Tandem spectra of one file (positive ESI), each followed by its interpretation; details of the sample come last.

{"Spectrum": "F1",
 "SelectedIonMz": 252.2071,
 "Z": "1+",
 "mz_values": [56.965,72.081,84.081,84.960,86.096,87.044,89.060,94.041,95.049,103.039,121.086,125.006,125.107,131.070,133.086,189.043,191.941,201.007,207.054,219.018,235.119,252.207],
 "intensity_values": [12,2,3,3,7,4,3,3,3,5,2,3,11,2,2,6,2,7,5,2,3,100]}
Low-mass fragments fit 125.107 C7H13N2+, 95.049 C6H7O+, 86.096 C5H12N+, 84.081 C5H10N+, 72.081 C4H10N+. Commonly read as 86.096 (leucine or isoleucine immonium), 84.081 (lysine or pipecolate immonium), though other structures fit. RT = 1.4 min

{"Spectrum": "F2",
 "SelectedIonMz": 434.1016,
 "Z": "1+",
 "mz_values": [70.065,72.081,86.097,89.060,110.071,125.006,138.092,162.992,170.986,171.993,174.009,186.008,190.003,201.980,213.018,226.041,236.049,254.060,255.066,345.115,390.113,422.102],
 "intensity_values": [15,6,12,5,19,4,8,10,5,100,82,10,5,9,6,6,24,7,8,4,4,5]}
Formula candidates: C19H20N3O7S+ (96% of fragment height). The first would be C19H19N3O7S as [M+H]+. If C19H20N3O7S+: main product ions: 390.113 C18H20N3O5S+, 255.066 C15H11O4+, 201.980 C6H4NO5S+, 170.986 C5H3N2O3S+, 138.092 C8H12NO+, 125.006 C6H5OS+, 110.071 C5H8N3+, 89.060 C4H9O2+, 86.097 C5H12N+, 72.081 C4H10N+, 70.065 C4H8N+. RT = 1.4 min

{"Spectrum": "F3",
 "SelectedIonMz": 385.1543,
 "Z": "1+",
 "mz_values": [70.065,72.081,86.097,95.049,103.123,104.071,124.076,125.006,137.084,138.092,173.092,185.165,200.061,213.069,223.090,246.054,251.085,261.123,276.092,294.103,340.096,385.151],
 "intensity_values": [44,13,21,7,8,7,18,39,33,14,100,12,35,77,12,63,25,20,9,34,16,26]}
Precursor loses C2H7N to 340.096. Formula candidates: C24H21N2O3+ (90% of fragment height); C16H25N4O5S+ (100% of fragment height). The first would be C24H20N2O3 as [M+H]+. If C24H21N2O3+: fragments: 340.096 C22H14NO3+, 251.085 C20H11+, 213.069 C17H9+, 138.092 C8H12NO+, 124.076 C7H10NO+, 104.071 C4H10NO2+, 95.049 C6H7O+, 72.081 C4H10N+, 70.065 C4H8N+. RT = 1.4 min

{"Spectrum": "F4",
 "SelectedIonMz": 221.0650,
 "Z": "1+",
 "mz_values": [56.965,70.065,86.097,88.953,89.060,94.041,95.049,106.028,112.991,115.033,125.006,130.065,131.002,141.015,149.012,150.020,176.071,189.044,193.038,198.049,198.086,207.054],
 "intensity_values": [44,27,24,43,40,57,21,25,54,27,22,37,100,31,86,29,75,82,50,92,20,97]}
Low-mass fragments fit 95.049 C6H7O+, 89.060 C4H9O2+, 70.065 C4H8N+. Commonly read as 89.060 (polyethylene glycol unit), 70.065 (proline immonium), though other structures fit. RT = 1.5 min

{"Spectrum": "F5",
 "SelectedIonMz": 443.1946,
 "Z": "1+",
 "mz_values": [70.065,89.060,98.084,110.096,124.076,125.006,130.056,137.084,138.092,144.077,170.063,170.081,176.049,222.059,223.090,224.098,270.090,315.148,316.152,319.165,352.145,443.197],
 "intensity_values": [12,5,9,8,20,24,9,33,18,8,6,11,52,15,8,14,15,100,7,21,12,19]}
Low-mass fragments fit 144.077 C5H10N3O2+, 138.092 C8H12NO+, 124.076 C7H10NO+, 110.096 C7H12N+, 89.060 C4H9O2+, 70.065 C4H8N+. Formula candidates: C19H31N4O6S+ (100% of fragment height). RT = 1.5 min

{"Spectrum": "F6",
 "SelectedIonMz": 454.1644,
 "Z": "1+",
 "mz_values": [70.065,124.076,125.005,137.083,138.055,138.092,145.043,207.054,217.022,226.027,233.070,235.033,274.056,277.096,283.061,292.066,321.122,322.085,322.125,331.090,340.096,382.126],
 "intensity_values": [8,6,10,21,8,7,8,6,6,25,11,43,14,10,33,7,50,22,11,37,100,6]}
Low-mass fragments fit 138.092 C8H12NO+, 138.055 C7H8NO2+, 124.076 C7H10NO+, 70.065 C4H8N+. RT = 1.5 min

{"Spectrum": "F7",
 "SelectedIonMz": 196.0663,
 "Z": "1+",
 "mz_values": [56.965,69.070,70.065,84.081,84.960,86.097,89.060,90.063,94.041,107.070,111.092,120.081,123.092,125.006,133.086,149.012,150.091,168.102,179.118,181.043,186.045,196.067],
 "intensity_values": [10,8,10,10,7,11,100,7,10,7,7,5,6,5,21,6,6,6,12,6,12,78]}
Low-mass fragments fit 150.091 C9H12NO+, 123.092 C7H11N2+. RT = 1.5 min

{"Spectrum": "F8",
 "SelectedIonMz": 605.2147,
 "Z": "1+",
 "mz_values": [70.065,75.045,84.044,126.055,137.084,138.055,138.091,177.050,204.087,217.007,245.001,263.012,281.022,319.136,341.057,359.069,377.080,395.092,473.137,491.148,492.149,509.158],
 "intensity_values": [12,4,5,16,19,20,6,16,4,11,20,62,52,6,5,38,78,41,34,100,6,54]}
Low-mass fragments fit 138.055 C7H8NO2+, 126.055 C6H8NO2+, 70.065 C4H8N+. RT = 1.6 min

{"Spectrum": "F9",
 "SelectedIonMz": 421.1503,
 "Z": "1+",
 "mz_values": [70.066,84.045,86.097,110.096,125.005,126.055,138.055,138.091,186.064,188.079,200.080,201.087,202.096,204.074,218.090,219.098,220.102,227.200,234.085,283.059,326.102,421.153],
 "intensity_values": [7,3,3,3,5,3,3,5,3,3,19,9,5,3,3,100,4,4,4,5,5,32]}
Ion formula probably C17H26N4NaO5S+. This ion alone may not settle the call. (p = 0.53). RT = 1.7 min.
Peak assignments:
  m/z 421.153 C17H26N4NaO5S+ precursor
  m/z 326.102 C13H21NNaO5S+ loss of C4H5N3
  m/z 234.085 C9H13N3NaO3+ loss of C8H13NO2S
  m/z 202.096 C9H13N3NaO+
  m/z 201.087 C8H13N2O4+
  m/z 200.080 C9H11N3NaO+
  m/z 138.091 C8H12NO+
  m/z 125.005 C6H5OS+
  m/z 70.066 C4H8N+

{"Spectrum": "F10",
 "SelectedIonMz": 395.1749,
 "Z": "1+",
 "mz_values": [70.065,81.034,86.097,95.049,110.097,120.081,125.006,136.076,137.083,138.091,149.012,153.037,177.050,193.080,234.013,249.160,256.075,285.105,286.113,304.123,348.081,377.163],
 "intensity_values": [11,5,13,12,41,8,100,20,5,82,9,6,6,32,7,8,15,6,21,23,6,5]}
Low-mass fragments fit 138.091 C8H12NO+, 136.076 C8H10NO+, 120.081 C8H10N+, 110.097 C7H12N+, 95.049 C6H7O+, 86.097 C5H12N+, 81.034 C5H5O+, 70.065 C4H8N+. Commonly read as 136.076 (tyrosine immonium), though other structures fit. Formula candidates: C18H27N4O4S+ (91% of fragment height). RT = 1.7 min

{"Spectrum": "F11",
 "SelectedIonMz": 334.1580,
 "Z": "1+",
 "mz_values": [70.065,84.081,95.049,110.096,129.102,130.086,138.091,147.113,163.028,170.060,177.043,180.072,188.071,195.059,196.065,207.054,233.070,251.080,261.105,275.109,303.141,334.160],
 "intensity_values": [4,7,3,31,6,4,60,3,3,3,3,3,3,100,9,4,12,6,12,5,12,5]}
Formula candidates: C17H24N3O2S+ (77% of fragment height). The first would be C17H23N3O2S as [M+H]+. If C17H24N3O2S+: fragment formulas: 275.109 C16H19O2S+, 261.105 C14H17N2OS+, 195.059 C9H11N2OS+, 138.091 C8H12NO+, 130.086 C6H12NO2+, 129.102 C6H13N2O+, 110.096 C7H12N+, 84.081 C5H10N+, 70.065 C4H8N+. RT = 1.7 min

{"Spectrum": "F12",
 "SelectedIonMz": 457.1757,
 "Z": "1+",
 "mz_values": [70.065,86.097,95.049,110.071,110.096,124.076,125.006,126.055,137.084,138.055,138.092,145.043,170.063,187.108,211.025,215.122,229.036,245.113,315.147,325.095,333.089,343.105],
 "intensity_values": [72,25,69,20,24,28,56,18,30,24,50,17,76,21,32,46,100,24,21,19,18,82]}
Low-mass fragments fit 138.092 C8H12NO+, 138.055 C7H8NO2+, 126.055 C6H8NO2+, 124.076 C7H10NO+, 110.096 C7H12N+, 110.071 C5H8N3+, 95.049 C6H7O+, 86.097 C5H12N+, 70.065 C4H8N+. Commonly read as 110.071 (histidine immonium), 86.097 (leucine or isoleucine immonium), 70.065 (proline immonium), though other structures fit. RT = 1.8 min

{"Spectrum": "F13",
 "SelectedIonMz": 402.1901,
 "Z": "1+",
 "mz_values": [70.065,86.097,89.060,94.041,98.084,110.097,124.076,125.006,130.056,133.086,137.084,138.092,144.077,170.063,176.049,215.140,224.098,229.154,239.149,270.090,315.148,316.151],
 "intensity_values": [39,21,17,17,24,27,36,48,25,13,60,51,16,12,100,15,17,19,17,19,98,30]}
Low-mass fragments fit 144.077 C5H10N3O2+, 138.092 C8H12NO+, 124.076 C7H10NO+, 110.097 C7H12N+, 89.060 C4H9O2+, 86.097 C5H12N+, 70.065 C4H8N+. Commonly read as 89.060 (polyethylene glycol unit), 86.097 (leucine or isoleucine immonium), 70.065 (proline immonium), though other structures fit. RT = 1.8 min

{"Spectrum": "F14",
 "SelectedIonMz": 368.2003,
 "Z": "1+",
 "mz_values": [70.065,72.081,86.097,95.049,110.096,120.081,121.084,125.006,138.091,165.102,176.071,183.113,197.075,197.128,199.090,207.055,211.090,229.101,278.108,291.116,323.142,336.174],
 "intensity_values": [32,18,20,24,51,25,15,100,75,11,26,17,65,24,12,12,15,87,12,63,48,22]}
Ion formula probably C18H30N3O3S+. (p = 0.55). RT = 1.8 min.
Peak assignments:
  m/z 336.174 C17H26N3O2S+ loss of CH4O
  m/z 323.142 C16H23N2O3S+ loss of C2H7N
  m/z 291.116 C15H19N2O2S+ loss of C3H11NO
  m/z 278.108 C14H18N2O2S+•
  m/z 229.101 C10H17N2O2S+ loss of C8H13NO
  m/z 211.090 C10H15N2OS+ loss of C8H15NO2
  m/z 199.090 C9H15N2OS+ loss of C9H15NO2
  m/z 197.128 C10H17N2O2+ loss of C8H13NOS
  m/z 197.075 C9H13N2OS+ loss of C9H17NO2
  m/z 183.113 C9H15N2O2+ loss of C9H15NOS
  m/z 176.071 C10H10NO2+ loss of C8H20N2OS
  m/z 165.102 C9H13N2O+
  m/z 138.091 C8H12NO+
  m/z 125.006 C6H5OS+
  m/z 120.081 C8H10N+
  m/z 110.096 C7H12N+
  m/z 95.049 C6H7O+
  m/z 86.097 C5H12N+
  m/z 72.081 C4H10N+
  m/z 70.065 C4H8N+

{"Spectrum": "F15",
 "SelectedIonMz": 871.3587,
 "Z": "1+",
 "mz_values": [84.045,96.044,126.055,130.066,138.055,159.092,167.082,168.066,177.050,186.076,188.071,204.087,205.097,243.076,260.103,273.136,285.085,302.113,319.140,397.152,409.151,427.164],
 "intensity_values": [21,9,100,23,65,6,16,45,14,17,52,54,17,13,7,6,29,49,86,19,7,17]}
Ion formula probably C40H56N4NaO16+. This ion alone may not settle the call. (p = 0.73). RT = 1.8 min.
Peak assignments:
  m/z 302.113 C15H16N3O4+
  m/z 285.085 C13H14N2NaO4+
  m/z 273.136 C17H18N2Na+
  m/z 260.103 C13H14N3O3+
  m/z 243.076 C13H11N2O3+
  m/z 205.097 C11H13N2O2+
  m/z 204.087 C8H14NO5+
  m/z 188.071 C11H10NO2+
  m/z 186.076 C8H12NO4+
  m/z 177.050 C5H9N2O5+
  m/z 168.066 C8H10NO3+
  m/z 167.082 C8H11N2O2+
  m/z 159.092 C10H11N2+
  m/z 138.055 C7H8NO2+
  m/z 130.066 C9H8N+
  m/z 126.055 C6H8NO2+
  m/z 96.044 C5H6NO+
  m/z 84.045 C4H6NO+

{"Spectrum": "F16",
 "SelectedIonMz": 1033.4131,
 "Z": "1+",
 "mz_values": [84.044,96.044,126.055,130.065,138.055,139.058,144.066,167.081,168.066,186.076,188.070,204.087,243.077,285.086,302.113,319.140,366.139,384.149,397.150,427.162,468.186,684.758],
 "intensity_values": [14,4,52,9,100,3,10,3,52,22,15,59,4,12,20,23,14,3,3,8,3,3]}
Low-mass fragments fit 168.066 C8H10NO3+, 144.066 C6H10NO3+, 138.055 C7H8NO2+, 130.065 C9H8N+, 126.055 C6H8NO2+, 84.044 C4H6NO+. RT = 1.8 min

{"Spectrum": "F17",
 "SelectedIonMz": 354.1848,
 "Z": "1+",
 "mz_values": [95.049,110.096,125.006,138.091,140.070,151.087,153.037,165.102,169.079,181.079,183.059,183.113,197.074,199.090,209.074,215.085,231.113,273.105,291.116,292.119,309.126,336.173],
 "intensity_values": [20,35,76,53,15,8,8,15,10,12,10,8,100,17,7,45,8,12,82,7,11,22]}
Ion formula probably C17H28N3O3S+. (p = 0.76). RT = 1.8 min.
Peak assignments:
  m/z 336.173 C17H26N3O2S+ loss of H2O
  m/z 309.126 C15H21N2O3S+ loss of C2H7N
  m/z 291.116 C15H19N2O2S+ loss of C2H9NO
  m/z 273.105 C15H17N2OS+ loss of C2H11NO2
  m/z 231.113 C13H15N2O2+ loss of C4H13NOS
  m/z 215.085 C9H15N2O2S+ loss of C8H13NO
  m/z 209.074 C10H13N2OS+ loss of C7H15NO2
  m/z 199.090 C9H15N2OS+ loss of C8H13NO2
  m/z 197.074 C9H13N2OS+ loss of C8H15NO2
  m/z 183.113 C9H15N2O2+ loss of C8H13NOS
  m/z 183.059 C8H11N2OS+ loss of C9H17NO2
  m/z 181.079 C9H13N2S+ loss of C8H15NO3
  m/z 169.079 C8H13N2S+ loss of C9H15NO3
  m/z 165.102 C9H13N2O+ loss of C8H15NO2S
  m/z 153.037 C8H9OS+
  m/z 151.087 C8H11N2O+
  m/z 140.070 C7H10NO2+
  m/z 138.091 C8H12NO+
  m/z 125.006 C6H5OS+
  m/z 110.096 C7H12N+
  m/z 95.049 C6H7O+

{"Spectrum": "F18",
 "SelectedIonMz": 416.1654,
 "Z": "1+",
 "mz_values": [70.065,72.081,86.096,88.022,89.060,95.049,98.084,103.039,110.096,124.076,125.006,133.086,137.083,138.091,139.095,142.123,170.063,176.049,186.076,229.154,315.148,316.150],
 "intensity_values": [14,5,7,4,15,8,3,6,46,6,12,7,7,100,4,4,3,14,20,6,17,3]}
Low-mass fragments fit 138.091 C8H12NO+, 124.076 C7H10NO+, 110.096 C7H12N+, 103.039 C4H7O3+, 95.049 C6H7O+, 89.060 C4H9O2+, 86.096 C5H12N+, 72.081 C4H10N+, 70.065 C4H8N+. Formula candidates: C17H26N3O9+ (83% of fragment height). RT = 1.9 min

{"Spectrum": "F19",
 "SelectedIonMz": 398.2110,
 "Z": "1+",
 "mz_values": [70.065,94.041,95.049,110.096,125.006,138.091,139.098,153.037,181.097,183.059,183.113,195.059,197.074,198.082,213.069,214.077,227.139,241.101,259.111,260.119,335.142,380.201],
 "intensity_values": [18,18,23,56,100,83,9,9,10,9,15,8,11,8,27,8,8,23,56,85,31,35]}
Ion formula probably C19H32N3O4S+. (p = 0.53). RT = 1.9 min.
Peak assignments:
  m/z 380.201 C19H30N3O3S+ loss of H2O
  m/z 335.142 C17H23N2O3S+ loss of C2H9NO
  m/z 259.111 C11H19N2O3S+ loss of C8H13NO
  m/z 241.101 C11H17N2O2S+ loss of C8H15NO2
  m/z 227.139 C11H19N2O3+ loss of C8H13NOS
  m/z 197.074 C9H13N2OS+
  m/z 195.059 C9H11N2OS+
  m/z 183.113 C9H15N2O2+
  m/z 183.059 C8H11N2OS+
  m/z 181.097 C9H13N2O2+
  m/z 153.037 C8H9OS+
  m/z 138.091 C8H12NO+
  m/z 125.006 C6H5OS+
  m/z 110.096 C7H12N+
  m/z 95.049 C6H7O+
  m/z 94.041 C6H6O+•
  m/z 70.065 C4H8N+

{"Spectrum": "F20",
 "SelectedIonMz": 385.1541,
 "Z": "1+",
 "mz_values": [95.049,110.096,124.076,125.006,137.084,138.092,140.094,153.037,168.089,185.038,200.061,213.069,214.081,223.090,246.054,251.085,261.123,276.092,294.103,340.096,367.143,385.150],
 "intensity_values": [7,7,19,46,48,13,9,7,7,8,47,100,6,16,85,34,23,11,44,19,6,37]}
Precursor loses C2H7N to 340.096. Formula candidates: C24H21N2O3+ (83% of fragment height); C16H25N4O5S+ (100% of fragment height). The first would be C24H20N2O3 as [M+H]+. If C24H21N2O3+: peaks explained: 367.143 C24H19N2O2+, 340.096 C22H14NO3+, 251.085 C20H11+, 213.069 C17H9+, 138.092 C8H12NO+, 124.076 C7H10NO+, 110.096 C7H12N+, 95.049 C6H7O+. RT = 1.9 min

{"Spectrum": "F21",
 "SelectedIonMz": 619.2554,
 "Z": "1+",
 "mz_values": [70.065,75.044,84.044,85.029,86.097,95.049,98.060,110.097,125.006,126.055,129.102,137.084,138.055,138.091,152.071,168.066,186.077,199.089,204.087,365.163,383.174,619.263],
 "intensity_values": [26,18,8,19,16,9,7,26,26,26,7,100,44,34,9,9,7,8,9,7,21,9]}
Low-mass fragments fit 168.066 C8H10NO3+, 152.071 C8H10NO2+, 138.091 C8H12NO+, 138.055 C7H8NO2+, 126.055 C6H8NO2+, 110.097 C7H12N+, 95.049 C6H7O+, 86.097 C5H12N+, 85.029 C4H5O2+, 84.044 C4H6NO+, 75.044 C3H7O2+, 70.065 C4H8N+. Commonly read as 86.097 (leucine or isoleucine immonium), 70.065 (proline immonium), though other structures fit. RT = 2.0 min

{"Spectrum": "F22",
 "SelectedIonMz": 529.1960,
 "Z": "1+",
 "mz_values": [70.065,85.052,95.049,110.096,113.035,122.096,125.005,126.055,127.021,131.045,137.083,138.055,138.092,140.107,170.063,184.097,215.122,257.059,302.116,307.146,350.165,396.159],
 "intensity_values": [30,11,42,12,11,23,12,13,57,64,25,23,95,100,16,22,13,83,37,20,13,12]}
Low-mass fragments fit 140.107 C8H14NO+, 138.092 C8H12NO+, 138.055 C7H8NO2+, 126.055 C6H8NO2+, 122.096 C8H12N+, 113.035 C4H5N2O2+, 110.096 C7H12N+, 95.049 C6H7O+, 70.065 C4H8N+. Commonly read as 70.065 (proline immonium), though other structures fit. RT = 2.0 min

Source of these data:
Species: Homo sapiens
Acquired on: Q Exactive
Study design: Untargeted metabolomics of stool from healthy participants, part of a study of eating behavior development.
Run details: extract: ethanol-water (9:1); clinical group: healthy; material: stool; method: C18 RP-UHPLC, Q Exactive, positive mode
Project: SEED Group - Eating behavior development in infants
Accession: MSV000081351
